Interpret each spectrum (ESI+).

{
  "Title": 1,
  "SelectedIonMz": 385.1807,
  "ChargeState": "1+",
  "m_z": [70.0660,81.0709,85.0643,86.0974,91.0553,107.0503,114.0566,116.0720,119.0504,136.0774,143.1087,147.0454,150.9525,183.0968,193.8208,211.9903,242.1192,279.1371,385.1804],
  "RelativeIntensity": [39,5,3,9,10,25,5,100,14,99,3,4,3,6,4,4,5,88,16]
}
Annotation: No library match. No formula scored well. Low-mass fragments fit 116.0720 C5H10NO2+, 107.0503 C7H7O+, 91.0553 C7H7+, 86.0974 C5H12N+, 70.0660 C4H8N+. Commonly read as 70.0660 (proline immonium), though other structures fit. Retention 3.9 min.

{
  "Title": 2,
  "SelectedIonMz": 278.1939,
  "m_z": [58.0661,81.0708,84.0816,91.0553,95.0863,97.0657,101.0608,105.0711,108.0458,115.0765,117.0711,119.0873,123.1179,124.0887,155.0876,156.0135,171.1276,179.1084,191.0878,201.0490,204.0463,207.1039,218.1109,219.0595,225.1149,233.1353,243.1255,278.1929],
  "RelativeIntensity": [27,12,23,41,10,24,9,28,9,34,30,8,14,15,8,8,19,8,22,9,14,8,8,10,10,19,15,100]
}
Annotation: C17H28NS+; most likely C17H27NS as [M+H]+. No structure assigned. A better scan would help confirm this. Estimated probability 0.70. Retention 3.9 min.
Peak formulas, by exact mass: 58.0661: C3H8N+; 81.0708: C6H9+; 84.0816: C5H10N+; 91.0553: C7H7+; 95.0863: C7H11+; 105.0711: C8H9+; 117.0711: C9H9+; 123.1179: C9H15+; 191.0878: C12H15S+ loss of C5H13N; 233.1353: C15H21S+ loss of C2H7N; 278.1929: precursor

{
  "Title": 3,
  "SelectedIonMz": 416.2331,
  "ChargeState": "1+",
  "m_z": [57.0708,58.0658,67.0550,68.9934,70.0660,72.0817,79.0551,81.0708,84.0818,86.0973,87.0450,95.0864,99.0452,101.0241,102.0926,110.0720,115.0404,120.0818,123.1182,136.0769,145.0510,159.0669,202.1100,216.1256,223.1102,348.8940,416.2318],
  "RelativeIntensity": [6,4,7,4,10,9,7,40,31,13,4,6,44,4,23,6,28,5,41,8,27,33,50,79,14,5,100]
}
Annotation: Tentative composition C21H30N5O4+. A better scan would help confirm this. Estimated probability 0.58. Retention 4.0 min.
Peak formulas, by exact mass: 57.0708: C4H9+; 58.0658: C3H8N+; 67.0550: C5H7+; 70.0660: C4H8N+; 72.0817: C4H10N+; 79.0551: C6H7+; 81.0708: C6H9+; 84.0818: C5H10N+; 86.0973: C5H12N+; 87.0450: C4H7O2+; 95.0864: C7H11+; 99.0452: C5H7O2+; 101.0241: C4H5O3+; 102.0926: C5H12NO+; 110.0720: C5H8N3+; 115.0404: C5H7O3+; 120.0818: C8H10N+; 123.1182: C9H15+; 136.0769: C8H10NO+; 159.0669: C8H7N4+; 202.1100: C10H12N5+; 216.1256: C11H14N5+; 416.2318: precursor

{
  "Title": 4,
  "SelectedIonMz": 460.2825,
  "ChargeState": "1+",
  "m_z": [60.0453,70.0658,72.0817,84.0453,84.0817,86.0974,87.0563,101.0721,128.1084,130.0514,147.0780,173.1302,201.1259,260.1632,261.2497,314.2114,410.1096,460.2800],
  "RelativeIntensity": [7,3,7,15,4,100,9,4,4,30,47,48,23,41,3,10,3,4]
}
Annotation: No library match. No formula scored well. Low-mass fragments fit 87.0563 C3H7N2O+, 86.0974 C5H12N+, 84.0453 C4H6NO+, 72.0817 C4H10N+, 60.0453 C2H6NO+. Commonly read as 86.0974 (leucine or isoleucine immonium), though other structures fit. Retention 3.9 min.

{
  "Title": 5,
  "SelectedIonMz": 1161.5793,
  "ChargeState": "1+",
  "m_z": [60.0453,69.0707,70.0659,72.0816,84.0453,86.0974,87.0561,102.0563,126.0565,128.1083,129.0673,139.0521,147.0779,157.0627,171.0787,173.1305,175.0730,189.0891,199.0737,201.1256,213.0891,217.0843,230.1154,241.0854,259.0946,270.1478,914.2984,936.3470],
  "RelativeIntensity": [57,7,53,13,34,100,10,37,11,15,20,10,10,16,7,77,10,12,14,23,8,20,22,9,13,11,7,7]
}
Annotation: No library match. No formula scored well. Low-mass fragments fit 128.1083 C7H14NO+, 126.0565 C6H8NO2+, 102.0563 C4H8NO2+, 87.0561 C3H7N2O+, 86.0974 C5H12N+, 84.0453 C4H6NO+, 72.0816 C4H10N+, 70.0659 C4H8N+, 69.0707 C5H9+, 60.0453 C2H6NO+. Commonly read as 86.0974 (leucine or isoleucine immonium), 84.0453 (glutamate or glutamine fragment), 70.0659 (proline immonium), though other structures fit. Retention 3.9 min.

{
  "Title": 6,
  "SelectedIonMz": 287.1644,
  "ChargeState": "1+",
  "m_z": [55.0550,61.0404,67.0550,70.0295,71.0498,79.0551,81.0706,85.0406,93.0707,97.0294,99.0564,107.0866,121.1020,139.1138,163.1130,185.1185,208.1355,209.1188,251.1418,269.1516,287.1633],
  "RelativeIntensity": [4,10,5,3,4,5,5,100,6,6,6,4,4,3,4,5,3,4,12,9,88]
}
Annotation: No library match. No formula scored well. Mass differences fit 2 H2O to 251.1418. Low-mass fragments fit 99.0564 C4H7N2O+, 97.0294 C5H5O2+, 93.0707 C7H9+, 85.0406 C3H5N2O+, 81.0706 C6H9+, 79.0551 C6H7+. Retention 3.9 min.

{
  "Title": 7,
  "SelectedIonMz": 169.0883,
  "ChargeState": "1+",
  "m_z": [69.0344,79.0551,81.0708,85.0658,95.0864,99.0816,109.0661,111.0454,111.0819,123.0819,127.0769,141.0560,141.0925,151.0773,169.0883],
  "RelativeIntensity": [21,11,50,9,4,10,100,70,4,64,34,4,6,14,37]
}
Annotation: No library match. No formula scored well. Mass differences fit H2O to 151.0773, C2H2O to 127.0769, CH2O2 to 123.0819, C2H4O2 to 109.0661. Low-mass fragments fit 141.0925 C8H13O2+, 123.0819 C8H11O+, 111.0454 C6H7O2+, 109.0661 C7H9O+, 99.0816 C6H11O+, 85.0658 C5H9O+, 81.0708 C6H9+, 79.0551 C6H7+, 69.0344 C4H5O+. Retention 3.9 min.

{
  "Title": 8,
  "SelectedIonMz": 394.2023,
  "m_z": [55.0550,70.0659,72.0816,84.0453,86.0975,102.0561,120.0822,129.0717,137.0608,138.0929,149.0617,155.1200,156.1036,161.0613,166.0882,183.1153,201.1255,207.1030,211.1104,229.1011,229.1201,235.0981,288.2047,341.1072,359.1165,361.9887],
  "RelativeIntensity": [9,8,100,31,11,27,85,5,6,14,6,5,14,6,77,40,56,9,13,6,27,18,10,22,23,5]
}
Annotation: [M+H]+ of C19H27N3O6; probably Glu-Val-Phe, CC(C)C(NC(=O)C(N)CCC(=O)O)C(=O)NC(Cc1ccccc1)C(=O)O or a near isomer. Estimated probability 0.88. Retention 3.9 min.
Peak formulas, by exact mass: 55.0550: C4H7+; 70.0659: C4H8N+; 72.0816: C4H10N+; 84.0453: C4H6NO+; 86.0975: C5H12N+; 102.0561: C4H8NO2+; 120.0822: C8H10N+; 137.0608: C8H9O2+; 138.0929: C8H12NO+; 161.0613: C10H9O2+; 207.1030: C12H15O3+; 229.1011: C18H13+; 229.1201: C10H17N2O4+; 235.0981: C13H15O4+
Possible structures for C19H27N3O6 [M+H]+ (probability): Glu-Val-Phe, CC(C)C(NC(=O)C(N)CCC(=O)O)C(=O)NC(Cc1ccccc1)C(=O)O, p=88%; something else, p=12%

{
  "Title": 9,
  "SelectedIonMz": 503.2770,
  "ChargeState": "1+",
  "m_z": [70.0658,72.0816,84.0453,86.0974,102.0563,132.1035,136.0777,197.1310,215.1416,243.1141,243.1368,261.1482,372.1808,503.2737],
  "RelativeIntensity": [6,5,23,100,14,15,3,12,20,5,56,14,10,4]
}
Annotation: Tentatively CC(C)CC(N)C(=O)NC(CCC(=O)O)C(=O)NC(CCC(=O)O)C(=O)NC(CC(C)C)C(=O)O or a related isomer (C22H38N4O9, [M+H]+). Estimated probability 0.52. Retention 4.0 min.
Peak formulas, by exact mass: 70.0658: C4H8N+; 72.0816: C4H10N+; 84.0453: C4H6NO+; 86.0974: C5H12N+; 102.0563: C4H8NO2+; 243.1141: C14H15N2O2+; 261.1482: C16H21O3+; 372.1808: C21H26NO5+; 503.2737: precursor
Possible structures for C22H38N4O9 [M+H]+ (probability): CC(C)CC(N)C(=O)NC(CCC(=O)O)C(=O)NC(CCC(=O)O)C(=O)NC(CC(C)C)C(=O)O, p=34%; something else, p=66%

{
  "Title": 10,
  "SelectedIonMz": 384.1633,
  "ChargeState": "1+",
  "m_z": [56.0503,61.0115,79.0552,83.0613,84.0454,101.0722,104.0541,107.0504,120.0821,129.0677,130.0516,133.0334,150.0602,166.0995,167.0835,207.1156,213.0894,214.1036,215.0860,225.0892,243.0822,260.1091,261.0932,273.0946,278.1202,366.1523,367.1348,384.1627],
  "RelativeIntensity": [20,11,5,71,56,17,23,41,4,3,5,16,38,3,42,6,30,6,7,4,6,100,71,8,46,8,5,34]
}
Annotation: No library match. No formula scored well. Low-mass fragments fit 107.0504 C7H7O+, 101.0722 C4H9N2O+, 84.0454 C4H6NO+, 83.0613 C4H7N2+, 79.0552 C6H7+, 56.0503 C3H6N+. Commonly read as 84.0454 (glutamate or glutamine fragment), though other structures fit. Retention 4.0 min.

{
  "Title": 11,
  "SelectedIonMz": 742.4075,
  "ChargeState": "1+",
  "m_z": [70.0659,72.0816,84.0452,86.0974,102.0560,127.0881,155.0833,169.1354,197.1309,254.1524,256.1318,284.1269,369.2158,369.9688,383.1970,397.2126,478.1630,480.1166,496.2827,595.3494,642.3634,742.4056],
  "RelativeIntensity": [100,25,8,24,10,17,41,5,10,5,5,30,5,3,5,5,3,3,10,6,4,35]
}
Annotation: Tentatively CCC(C)C(NC(=O)C(CCC(=O)O)NC(=O)CNC(=O)C1CCCN1C(=O)C(N)C(C)C)C(=O)NC(C(=O)NC(CCC(=O)O)C(=O)O)C(C)C or a related isomer (C33H55N7O12, [M+H]+). Estimated probability 0.51. Retention 3.9 min.
Peak formulas, by exact mass: 70.0659: C4H8N+; 72.0816: C4H10N+; 84.0452: C4H6NO+; 86.0974: C5H12N+; 102.0560: C4H8NO2+; 127.0881: C6H11N2O+; 742.4056: precursor
Possible structures for C33H55N7O12 [M+H]+ (probability): CCC(C)C(NC(=O)C(CCC(=O)O)NC(=O)CNC(=O)C1CCCN1C(=O)C(N)C(C)C)C(=O)NC(C(=O)NC(CCC(=O)O)C(=O)O)C(C)C, p=43%; CC(C)CC(NC(=O)C(CCC(=O)O)NC(=O)CNC(=O)C1CCCN1C(=O)C(N)C(C)C)C(=O)NC(C(=O)NC(CCC(=O)O)C(=O)O)C(C)C (in silico), p=3%; something else, p=54%

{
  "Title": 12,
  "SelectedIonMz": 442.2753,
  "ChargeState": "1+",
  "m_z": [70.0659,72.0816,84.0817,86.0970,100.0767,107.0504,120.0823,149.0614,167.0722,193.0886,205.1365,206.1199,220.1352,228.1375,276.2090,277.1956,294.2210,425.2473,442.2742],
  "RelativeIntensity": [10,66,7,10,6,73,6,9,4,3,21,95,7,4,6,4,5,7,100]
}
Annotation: C25H36N3O4+; most likely C25H35N3O4 as [M+H]+. No structure assigned. Estimated probability 0.98. Retention 4.0 min.
Peak formulas, by exact mass: 70.0659: C4H8N+; 72.0816: C4H10N+; 84.0817: C5H10N+; 86.0970: C5H12N+; 100.0767: C5H10NO+; 107.0504: C7H7O+; 120.0823: C8H10N+; 220.1352: C13H18NO2+; 228.1375: C15H18NO+; 277.1956: C21H25+; 294.2210: C21H28N+; 425.2473: C25H33N2O4+ loss of NH3; 442.2742: precursor
Possible structures for C25H35N3O4 [M+H]+ (probability): NCCCCN(CCCNC(=O)CCc1ccc(O)cc1)C(=O)CCc1ccc(O)cc1 (in silico), p=17%; O=C(CCc1ccc(O)cc1)NCCCCNCCCNC(=O)CCc1ccc(O)cc1 (in silico), p=3%; something else, p=80%

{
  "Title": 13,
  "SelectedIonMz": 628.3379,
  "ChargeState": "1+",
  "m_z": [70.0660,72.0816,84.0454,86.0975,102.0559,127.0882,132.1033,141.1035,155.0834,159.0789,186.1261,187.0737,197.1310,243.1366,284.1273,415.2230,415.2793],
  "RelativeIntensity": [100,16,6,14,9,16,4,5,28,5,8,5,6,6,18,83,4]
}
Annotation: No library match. No formula scored well. Low-mass fragments fit 141.1035 C7H13N2O+, 102.0559 C4H8NO2+, 86.0975 C5H12N+, 84.0454 C4H6NO+, 72.0816 C4H10N+, 70.0660 C4H8N+. Commonly read as 70.0660 (proline immonium), though other structures fit. Retention 3.9 min.

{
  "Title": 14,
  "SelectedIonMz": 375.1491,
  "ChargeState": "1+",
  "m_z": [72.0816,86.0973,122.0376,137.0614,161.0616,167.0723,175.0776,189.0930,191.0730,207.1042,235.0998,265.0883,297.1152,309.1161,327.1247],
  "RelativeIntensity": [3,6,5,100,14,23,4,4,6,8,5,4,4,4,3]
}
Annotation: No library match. Candidate ion formulas, none certain: C18H23N4O3S+, score 0.29. Low-mass fragments fit 86.0973 C5H12N+. Retention 4.0 min.

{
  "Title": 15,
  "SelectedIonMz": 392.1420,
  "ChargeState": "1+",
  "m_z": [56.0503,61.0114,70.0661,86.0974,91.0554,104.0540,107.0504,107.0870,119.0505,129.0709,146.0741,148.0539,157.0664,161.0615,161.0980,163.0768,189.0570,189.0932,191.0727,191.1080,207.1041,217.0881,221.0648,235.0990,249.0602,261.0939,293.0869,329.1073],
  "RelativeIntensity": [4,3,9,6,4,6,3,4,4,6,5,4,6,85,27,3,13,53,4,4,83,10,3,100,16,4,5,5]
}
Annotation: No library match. Candidate ion formulas, none certain: C19H20F2N3O4+, score 0.08. Low-mass fragments fit 129.0709 C10H9+, 86.0974 C5H12N+, 70.0661 C4H8N+. Retention 4.0 min.

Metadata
Sample origin: Mus musculus
Mass spectrometer: Q Exactive
Data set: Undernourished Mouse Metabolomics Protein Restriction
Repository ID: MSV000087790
